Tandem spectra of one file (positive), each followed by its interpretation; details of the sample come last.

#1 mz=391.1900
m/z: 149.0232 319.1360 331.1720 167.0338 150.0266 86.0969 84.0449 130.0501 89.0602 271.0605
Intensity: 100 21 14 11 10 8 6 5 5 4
ion: [C8H5O3+] - [C23H23O2+ (loss of C2H4O2)] [C8H7O4+] - - - - - -
ID: C25H27O4+; most likely C25H26O4 as [M+H]+. No structure assigned. Elutes at 134 s.

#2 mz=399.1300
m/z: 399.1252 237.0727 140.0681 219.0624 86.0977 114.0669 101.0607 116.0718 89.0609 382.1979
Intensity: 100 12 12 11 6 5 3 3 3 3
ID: Fragments with one fitting formula: 116.0718 C5H10NO2+, 101.0607 C5H9O2+, 89.0609 C4H9O2+. Possible markers: 89.0609 (polyethylene glycol unit). Elutes at 86 s.

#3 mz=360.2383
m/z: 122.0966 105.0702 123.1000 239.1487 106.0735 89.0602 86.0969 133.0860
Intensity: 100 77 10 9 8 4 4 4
ion: - [C8H9+] - [C10H23O6+] - [C4H9O2+] - -
ID: Tentative composition C18H34NO6+. Elutes at 40 s.

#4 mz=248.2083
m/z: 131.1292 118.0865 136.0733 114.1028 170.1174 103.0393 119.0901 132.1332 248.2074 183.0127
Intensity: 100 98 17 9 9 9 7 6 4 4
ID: Candidate ion formulas, none certain: C10H26N5O2+ (score 0.12, explains 61%). Fragments with one fitting formula: 131.1292 C5H15N4+. Elutes at 54 s.

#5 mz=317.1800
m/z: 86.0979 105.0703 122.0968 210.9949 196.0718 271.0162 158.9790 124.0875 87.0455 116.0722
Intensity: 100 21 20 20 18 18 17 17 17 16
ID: Fragments with one fitting formula: 122.0968 C8H12N+, 105.0703 C8H9+. Elutes at 44 s.

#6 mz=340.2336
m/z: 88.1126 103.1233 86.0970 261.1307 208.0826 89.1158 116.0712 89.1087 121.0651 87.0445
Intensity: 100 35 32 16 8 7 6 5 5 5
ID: Candidate ion formulas, none certain: C16H30N5O3+ (score 0.14, explains 67%). Fragments with one fitting formula: 116.0712 C5H10NO2+, 103.1233 C5H15N2+, 88.1126 C5H14N+, 86.0970 C5H12N+. Possible markers: 86.0970 (leucine or isoleucine immonium). Elutes at 38 s.

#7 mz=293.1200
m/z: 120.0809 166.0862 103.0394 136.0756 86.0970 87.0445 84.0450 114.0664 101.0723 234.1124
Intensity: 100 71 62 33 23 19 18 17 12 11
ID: Fragments with one fitting formula: 103.0394 C4H7O3+, 87.0445 C4H7O2+, 86.0970 C5H12N+, 84.0450 C4H6NO+. Possible markers: 86.0970 (leucine or isoleucine immonium), 84.0450 (glutamate or glutamine fragment). Elutes at 93 s.

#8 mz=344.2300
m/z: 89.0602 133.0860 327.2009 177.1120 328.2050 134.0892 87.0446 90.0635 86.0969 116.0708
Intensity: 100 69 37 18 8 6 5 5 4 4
ion: [C4H9O2+ from *CCOCCO] - [C14H31O8+ (loss of NH3)] [C8H17O4+ from *CCOCCOCCOCCO] - - [C4H7O2+] - - -
ID: Likely heptaethylene glycol, OCCOCCOCCOCCOCCOCCOCCO (C14H30O8, [M+NH4]+). Likely class: Organooxygen compounds. Elutes at 100 s.
Structure candidates for C14H30O8 [M+NH4]+, most likely first: heptaethylene glycol, OCCOCCOCCOCCOCCOCCOCCO: 0.82; something else: 0.18

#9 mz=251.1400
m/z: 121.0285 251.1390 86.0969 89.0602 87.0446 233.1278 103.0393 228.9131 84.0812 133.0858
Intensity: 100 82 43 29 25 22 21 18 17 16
ion: [C7H5O2+] [C13H19N2O3+ precursor] [C5H12N+] - [C4H7O2+] [C13H17N2O2+ (loss of H2O)] [C4H7O3+] - [C5H10N+] -
ID: Tentative composition C13H19N2O3+. Elutes at 82 s.

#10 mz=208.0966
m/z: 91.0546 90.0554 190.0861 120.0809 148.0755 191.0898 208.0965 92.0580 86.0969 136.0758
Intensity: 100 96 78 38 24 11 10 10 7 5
ion: [C7H7+ benzyl/tropylium] [C3H8NO2+] [C11H12NO2+ (loss of H2O)] [C8H10N+ (loss of C3H4O3)] [C9H10NO+ from *CNC(=O)Cc1ccccc1] - [C11H14NO3+ precursor] - - [C8H10NO+ from *NC(=O)Cc1ccccc1]
ID: Likely phenylacetyl-beta-alanine, O=C(O)CCNC(=O)Cc1ccccc1 (C11H13NO3, [M+H]+). Likely class: Carboxylic acids and derivatives. Elutes at 124 s.
Structure candidates for C11H13NO3 [M+H]+, most likely first: phenylacetyl-beta-alanine, O=C(O)CCNC(=O)Cc1ccccc1: 0.74; something else: 0.26

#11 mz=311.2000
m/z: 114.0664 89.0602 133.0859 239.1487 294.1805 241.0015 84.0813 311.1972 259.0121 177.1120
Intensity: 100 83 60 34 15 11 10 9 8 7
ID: Fragments with one fitting formula: 89.0602 C4H9O2+, 84.0813 C5H10N+. Possible markers: 89.0602 (polyethylene glycol unit). Elutes at 132 s.

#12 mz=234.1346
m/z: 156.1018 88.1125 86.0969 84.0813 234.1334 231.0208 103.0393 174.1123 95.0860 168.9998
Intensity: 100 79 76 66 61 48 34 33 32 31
ion: [C8H14NO2+ (loss of C2H6O3)] [C5H14N+] [C5H12N+] [C5H10N+] [C10H20NO5+ precursor] - [C4H7O3+] [C8H16NO3+ (loss of C2H4O2)] [C7H11+] -
ID: C10H20NO5+; most likely C10H19NO5 as [M+H]+. No structure assigned. Elutes at 30 s.

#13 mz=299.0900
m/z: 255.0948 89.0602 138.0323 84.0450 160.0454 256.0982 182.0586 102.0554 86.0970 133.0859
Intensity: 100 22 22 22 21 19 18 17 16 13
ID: Fragments with one fitting formula: 102.0554 C4H8NO2+, 89.0602 C4H9O2+, 86.0970 C5H12N+, 84.0450 C4H6NO+. Possible markers: 89.0602 (polyethylene glycol unit), 86.0970 (leucine or isoleucine immonium), 84.0450 (glutamate or glutamine fragment). Elutes at 141 s.

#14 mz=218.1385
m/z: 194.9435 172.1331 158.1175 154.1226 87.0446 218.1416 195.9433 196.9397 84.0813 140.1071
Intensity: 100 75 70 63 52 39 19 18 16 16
ion: - [C9H18NO2+ (loss of CH2O2)] [C8H16NO2+ (loss of C2H4O2)] [C9H16NO+ (loss of CH2O2 + H2O)] [C4H7O2+] [C10H20NO4+ precursor] - - [C5H10N+] [C8H14NO+ (loss of C2H6O3)]
ID: The ion is C10H20NO4+. Likely class: Carboxylic acids and derivatives. Elutes at 65 s.

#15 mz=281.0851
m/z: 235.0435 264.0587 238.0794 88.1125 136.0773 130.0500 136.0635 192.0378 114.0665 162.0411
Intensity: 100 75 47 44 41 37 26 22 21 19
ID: Candidate ion formulas, none certain: C9H14N4NaO5+ (score 0.22, explains 83%). Neutral losses: NH3 to 264.0587, HNCO to 238.0794, C2H6O to 235.0435. Fragments with one fitting formula: 130.0500 C5H8NO3+. Elutes at 39 s.

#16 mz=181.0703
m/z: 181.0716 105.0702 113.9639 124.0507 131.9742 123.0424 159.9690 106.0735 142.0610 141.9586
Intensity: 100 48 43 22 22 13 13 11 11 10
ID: Fragments with one fitting formula: 142.0610 C5H8N3O2+, 105.0702 C8H9+. Elutes at 57 s.

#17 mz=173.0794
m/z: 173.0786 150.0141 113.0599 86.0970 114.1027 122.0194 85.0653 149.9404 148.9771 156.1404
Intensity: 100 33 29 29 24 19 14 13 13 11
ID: Fragments with one fitting formula: 85.0653 C5H9O+. Elutes at 70 s.

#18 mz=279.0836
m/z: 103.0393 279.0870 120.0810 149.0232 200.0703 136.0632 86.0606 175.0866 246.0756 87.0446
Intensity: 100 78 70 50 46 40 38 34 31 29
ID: Fragments with one fitting formula: 120.0810 C8H10N+, 103.0393 C4H7O3+, 87.0446 C4H7O2+, 86.0606 C4H8NO+. Possible markers: 120.0810 (phenylalanine immonium). Elutes at 65 s.

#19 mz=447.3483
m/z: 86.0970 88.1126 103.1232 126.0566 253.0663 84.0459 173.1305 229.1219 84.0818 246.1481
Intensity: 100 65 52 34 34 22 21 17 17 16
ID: Fragments with one fitting formula: 103.1232 C5H15N2+, 88.1126 C5H14N+, 86.0970 C5H12N+, 84.0818 C5H10N+. Possible markers: 86.0970 (leucine or isoleucine immonium), 84.0818 (lysine or pipecolate immonium). Elutes at 30 s.

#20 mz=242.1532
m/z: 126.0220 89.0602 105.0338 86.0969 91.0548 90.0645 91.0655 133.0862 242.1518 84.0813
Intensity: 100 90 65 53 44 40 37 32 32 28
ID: Tentative composition C16H20NO+. Much of the strong signal is not assigned to this ion. Elutes at 59 s.

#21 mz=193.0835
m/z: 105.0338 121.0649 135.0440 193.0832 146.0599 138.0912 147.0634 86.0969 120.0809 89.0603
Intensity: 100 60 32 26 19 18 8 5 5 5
ion: [C7H5O+ (loss of C2H9NaO2)] [C8H9O+ (loss of CH5NaO2)] - [C9H14NaO3+ precursor] - - - - - [C4H9O2+]
ID: Tentative composition C9H14NaO3+. Elutes at 123 s.

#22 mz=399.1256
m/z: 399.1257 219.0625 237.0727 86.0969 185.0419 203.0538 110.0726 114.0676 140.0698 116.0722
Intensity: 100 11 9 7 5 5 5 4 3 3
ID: Neutral losses: C6H10O5 to 237.0727, C6H12O6 to 219.0625. Fragments with one fitting formula: 86.0969 C5H12N+. Possible markers: 86.0969 (leucine or isoleucine immonium). Elutes at 92 s.

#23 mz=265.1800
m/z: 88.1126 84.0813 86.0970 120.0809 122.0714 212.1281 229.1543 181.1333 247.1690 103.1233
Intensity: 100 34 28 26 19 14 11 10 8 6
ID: Fragments with one fitting formula: 103.1233 C5H15N2+, 88.1126 C5H14N+, 86.0970 C5H12N+, 84.0813 C5H10N+. Possible markers: 86.0970 (leucine or isoleucine immonium), 84.0813 (lysine or pipecolate immonium). Elutes at 30 s.

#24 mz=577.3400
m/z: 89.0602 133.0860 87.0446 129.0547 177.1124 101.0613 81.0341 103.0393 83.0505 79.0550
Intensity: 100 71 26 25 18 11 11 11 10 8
ion: [C4H9O2+] - [C4H7O2+] [C6H9O3+] [C8H17O4+] - [C5H5O+] [C4H7O3+] - [C6H7+]
ID: C25H53O14+; most likely C25H52O14 as [M+H]+. No structure assigned. Elutes at 139 s.

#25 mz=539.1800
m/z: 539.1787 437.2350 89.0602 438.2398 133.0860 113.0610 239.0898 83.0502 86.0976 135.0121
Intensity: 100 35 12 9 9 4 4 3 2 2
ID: Fragments with one fitting formula: 89.0602 C4H9O2+, 83.0502 C5H7O+. Possible markers: 89.0602 (polyethylene glycol unit). Elutes at 103 s.

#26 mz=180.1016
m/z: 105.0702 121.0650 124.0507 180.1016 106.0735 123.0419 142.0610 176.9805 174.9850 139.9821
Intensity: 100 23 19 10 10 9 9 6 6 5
ion: [C8H9+ (loss of C2H5NO2)] [C8H9O+ (loss of C2H5NO)] - [C10H14NO2+ precursor] - - - - - -
ID: Tentative composition C10H14NO2+. This spectrum alone may not be enough to confirm it. Elutes at 56 s.

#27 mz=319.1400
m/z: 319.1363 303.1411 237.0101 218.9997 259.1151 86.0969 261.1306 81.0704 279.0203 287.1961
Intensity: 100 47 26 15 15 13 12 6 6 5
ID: Fragments with one fitting formula: 86.0969 C5H12N+, 81.0704 C6H9+. Possible markers: 86.0969 (leucine or isoleucine immonium). Elutes at 102 s.

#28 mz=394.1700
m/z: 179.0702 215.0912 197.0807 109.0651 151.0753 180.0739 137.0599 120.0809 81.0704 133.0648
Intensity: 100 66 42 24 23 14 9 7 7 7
ion: [C10H11O3+] [C10H15O5+] [C10H13O4+] [C7H9O+] [C9H11O2+] - [C8H9O2+] - [C6H9+] [C9H9O+]
ID: Tentatively loganic acid, CC1C(O)CC2C(C(=O)O)=COC(OC3OC(CO)C(O)C(O)C3O)C21 or a related isomer (C16H24O10, [M+NH4]+). Elutes at 91 s.
Structure candidates for C16H24O10 [M+NH4]+, most likely first: loganic acid, CC1C(O)CC2C(C(=O)O)=COC(OC3OC(CO)C(O)C(O)C3O)C21: 0.25; Adoxosidic acid, O=C(O)C1=COC(OC2OC(CO)C(O)C(O)C2O)C2C(CO)CCC12: 0.03; something else: 0.72

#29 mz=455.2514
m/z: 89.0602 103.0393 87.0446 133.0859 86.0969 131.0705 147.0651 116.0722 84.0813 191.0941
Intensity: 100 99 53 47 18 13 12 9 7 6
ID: Candidate ion formulas, none certain: C21H35N4O7+ (score 0.09, explains 75%). Fragments with one fitting formula: 103.0393 C4H7O3+, 89.0602 C4H9O2+, 87.0446 C4H7O2+, 86.0969 C5H12N+, 84.0813 C5H10N+. Possible markers: 89.0602 (polyethylene glycol unit), 86.0969 (leucine or isoleucine immonium). Elutes at 133 s.

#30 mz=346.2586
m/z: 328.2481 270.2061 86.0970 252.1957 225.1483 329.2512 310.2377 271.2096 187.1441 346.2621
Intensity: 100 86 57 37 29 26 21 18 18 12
ion: [C18H34NO4+ (loss of H2O)] [C15H28NO3+ (loss of C3H8O2)] [C5H12N+] [C15H26NO2+ (loss of C3H10O3)] - - [C18H32NO3+ (loss of 2 H2O)] - - [C18H36NO5+ precursor]
ID: C18H36NO5+; most likely C18H35NO5 as [M+H]+. No structure assigned. A better scan would help confirm this. Elutes at 139 s.
Structure candidates for C18H35NO5 [M+H]+, most likely first: CC1CCCC(C)(O)CCCN(C)C(C)C(O)C(C)(O)COC1=O: 0.05; CC1CNC(C)C(O)C(C)(O)COC(=O)C(C)CCCC(C)(O)C1: 0.03; CCC1OC(=O)C(C)CCCC(C)(O)CCCNC(C)C(O)C1O: 0.03; something else: 0.89

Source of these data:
Species: Homo sapiens
MS platform: Q Exactive
Preparation in this study: Dry skin swabs extracted and analysed by LC-MS on a Q Exactive; injection and extraction blanks included.
Clinical group: post rupture
Time: 12 days since placement
Material: skin swab, left hip (dry swab)
Study: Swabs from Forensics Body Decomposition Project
Tags: Corpse, Swab, Decomposition
